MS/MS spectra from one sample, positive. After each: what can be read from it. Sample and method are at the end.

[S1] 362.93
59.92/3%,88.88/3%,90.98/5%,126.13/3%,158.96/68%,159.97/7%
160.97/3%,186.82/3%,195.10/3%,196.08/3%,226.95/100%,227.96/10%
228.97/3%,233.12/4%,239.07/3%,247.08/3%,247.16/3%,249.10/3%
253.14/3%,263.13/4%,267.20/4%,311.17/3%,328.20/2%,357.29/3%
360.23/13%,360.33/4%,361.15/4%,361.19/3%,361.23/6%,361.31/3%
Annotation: Reads as inorganic or metal-containing ion. Estimated probability 0.80. Eluted at 11.9 min.

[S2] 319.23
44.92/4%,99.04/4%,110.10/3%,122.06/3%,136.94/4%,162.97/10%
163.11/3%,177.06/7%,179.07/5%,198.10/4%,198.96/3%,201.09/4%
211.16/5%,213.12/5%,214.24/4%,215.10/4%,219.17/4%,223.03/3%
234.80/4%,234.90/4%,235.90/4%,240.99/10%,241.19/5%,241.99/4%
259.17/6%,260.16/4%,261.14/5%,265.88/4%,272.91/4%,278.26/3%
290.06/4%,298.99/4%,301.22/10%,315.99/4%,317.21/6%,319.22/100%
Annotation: Tentative composition C20H31O3+. A better scan would help confirm this. Eluted at 4.5 min.

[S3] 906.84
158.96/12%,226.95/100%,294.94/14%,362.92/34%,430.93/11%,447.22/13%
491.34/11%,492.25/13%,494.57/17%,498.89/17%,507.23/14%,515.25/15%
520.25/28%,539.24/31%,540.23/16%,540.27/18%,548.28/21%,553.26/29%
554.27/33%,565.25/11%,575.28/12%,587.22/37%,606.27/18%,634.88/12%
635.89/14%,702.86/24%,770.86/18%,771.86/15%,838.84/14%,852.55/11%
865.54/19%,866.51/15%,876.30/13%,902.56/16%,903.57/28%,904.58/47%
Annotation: Tentative composition C57H112NO6+. A better scan would help confirm this. Eluted at 12.3 min.

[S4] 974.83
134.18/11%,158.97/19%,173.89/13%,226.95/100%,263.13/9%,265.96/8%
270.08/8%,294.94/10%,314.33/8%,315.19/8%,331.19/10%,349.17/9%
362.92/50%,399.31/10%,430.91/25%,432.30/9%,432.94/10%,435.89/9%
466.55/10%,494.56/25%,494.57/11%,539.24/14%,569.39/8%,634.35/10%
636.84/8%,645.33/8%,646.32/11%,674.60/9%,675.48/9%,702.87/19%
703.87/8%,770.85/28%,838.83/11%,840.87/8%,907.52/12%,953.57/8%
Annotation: Tentative composition C63H108NO6+. A better scan would help confirm this. Eluted at 12.5 min.

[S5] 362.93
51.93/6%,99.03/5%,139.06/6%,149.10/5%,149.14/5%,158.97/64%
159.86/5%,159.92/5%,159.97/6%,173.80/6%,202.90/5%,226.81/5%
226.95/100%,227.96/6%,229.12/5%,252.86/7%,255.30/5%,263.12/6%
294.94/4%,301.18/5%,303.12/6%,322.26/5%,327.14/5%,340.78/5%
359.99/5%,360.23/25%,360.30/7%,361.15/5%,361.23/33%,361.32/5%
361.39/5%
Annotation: Reads as inorganic or metal-containing ion. A better scan would help confirm this. Estimated probability 0.56. Eluted at 11.4 min.

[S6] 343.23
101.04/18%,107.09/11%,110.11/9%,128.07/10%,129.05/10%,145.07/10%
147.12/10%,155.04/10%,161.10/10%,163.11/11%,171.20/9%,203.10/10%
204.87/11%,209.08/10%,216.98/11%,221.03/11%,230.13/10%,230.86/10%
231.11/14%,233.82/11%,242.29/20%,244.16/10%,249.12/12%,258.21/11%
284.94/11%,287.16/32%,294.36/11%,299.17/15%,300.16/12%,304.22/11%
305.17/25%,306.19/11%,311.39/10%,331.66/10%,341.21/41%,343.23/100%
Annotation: Tentative composition C22H31O3+. A better scan would help confirm this. Eluted at 5.7 min.

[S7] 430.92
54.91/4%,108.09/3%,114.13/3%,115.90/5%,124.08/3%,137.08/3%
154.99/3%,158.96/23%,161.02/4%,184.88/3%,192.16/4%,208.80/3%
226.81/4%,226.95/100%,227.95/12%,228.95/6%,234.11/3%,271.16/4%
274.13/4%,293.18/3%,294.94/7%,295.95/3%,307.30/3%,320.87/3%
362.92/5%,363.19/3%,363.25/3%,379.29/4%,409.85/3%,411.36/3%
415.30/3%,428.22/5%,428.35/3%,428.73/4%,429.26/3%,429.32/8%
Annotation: Reads as inorganic or metal-containing ion. A better scan would help confirm this. Estimated probability 0.60. Eluted at 11.0 min.

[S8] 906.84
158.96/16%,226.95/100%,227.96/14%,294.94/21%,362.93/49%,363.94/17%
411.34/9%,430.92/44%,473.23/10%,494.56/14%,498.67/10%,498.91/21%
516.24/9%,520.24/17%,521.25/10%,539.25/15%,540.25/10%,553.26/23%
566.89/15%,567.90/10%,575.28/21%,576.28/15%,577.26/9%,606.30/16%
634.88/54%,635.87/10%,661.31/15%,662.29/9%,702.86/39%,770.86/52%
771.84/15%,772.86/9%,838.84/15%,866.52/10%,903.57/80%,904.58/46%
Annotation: Tentative composition C57H112NO6+. A better scan would help confirm this. Eluted at 12.5 min.

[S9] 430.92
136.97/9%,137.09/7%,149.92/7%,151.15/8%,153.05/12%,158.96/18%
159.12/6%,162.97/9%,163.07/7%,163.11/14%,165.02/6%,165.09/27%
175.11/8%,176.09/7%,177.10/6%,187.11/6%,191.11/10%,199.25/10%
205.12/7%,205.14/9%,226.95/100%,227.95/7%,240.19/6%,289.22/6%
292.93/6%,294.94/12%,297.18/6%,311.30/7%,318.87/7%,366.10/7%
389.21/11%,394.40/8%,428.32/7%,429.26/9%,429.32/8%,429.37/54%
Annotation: Reads as inorganic or metal-containing ion. A better scan would help confirm this. Estimated probability 0.76. Eluted at 11.5 min.

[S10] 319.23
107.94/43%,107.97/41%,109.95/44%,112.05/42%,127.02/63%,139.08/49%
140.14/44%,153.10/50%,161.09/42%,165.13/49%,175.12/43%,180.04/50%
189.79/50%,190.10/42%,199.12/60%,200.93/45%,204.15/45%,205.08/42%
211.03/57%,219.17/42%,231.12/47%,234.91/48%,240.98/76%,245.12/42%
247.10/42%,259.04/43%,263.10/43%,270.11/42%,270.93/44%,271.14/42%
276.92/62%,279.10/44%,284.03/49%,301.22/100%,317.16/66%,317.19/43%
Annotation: Tentative composition C20H31O3+. A better scan would help confirm this. Eluted at 4.5 min.

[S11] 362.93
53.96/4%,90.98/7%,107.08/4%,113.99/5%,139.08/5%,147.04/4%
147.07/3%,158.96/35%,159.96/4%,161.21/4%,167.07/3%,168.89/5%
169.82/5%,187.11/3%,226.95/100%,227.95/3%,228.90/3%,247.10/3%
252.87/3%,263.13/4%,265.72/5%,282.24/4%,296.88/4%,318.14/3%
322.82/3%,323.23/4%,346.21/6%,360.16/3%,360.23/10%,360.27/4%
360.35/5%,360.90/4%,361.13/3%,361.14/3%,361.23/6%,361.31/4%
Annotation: Reads as inorganic or metal-containing ion. Estimated probability 0.80. Eluted at 10.9 min.

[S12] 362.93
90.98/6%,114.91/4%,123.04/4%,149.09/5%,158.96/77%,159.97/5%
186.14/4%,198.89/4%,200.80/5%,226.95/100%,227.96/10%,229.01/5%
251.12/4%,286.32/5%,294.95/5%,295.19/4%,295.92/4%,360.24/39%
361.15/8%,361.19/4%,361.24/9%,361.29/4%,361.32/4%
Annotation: Reads as inorganic or metal-containing ion. Estimated probability 0.80. Eluted at 11.9 min.

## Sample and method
Species: Cyanobacteria
Acquired on: maXis
Study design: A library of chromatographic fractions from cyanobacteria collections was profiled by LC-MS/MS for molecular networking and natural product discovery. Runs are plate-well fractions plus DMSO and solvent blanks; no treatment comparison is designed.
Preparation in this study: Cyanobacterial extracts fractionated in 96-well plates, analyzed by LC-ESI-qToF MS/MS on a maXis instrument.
Sample: method: LC-ESI-qToF MS/MS, maXis
Title: Cyanobacteria
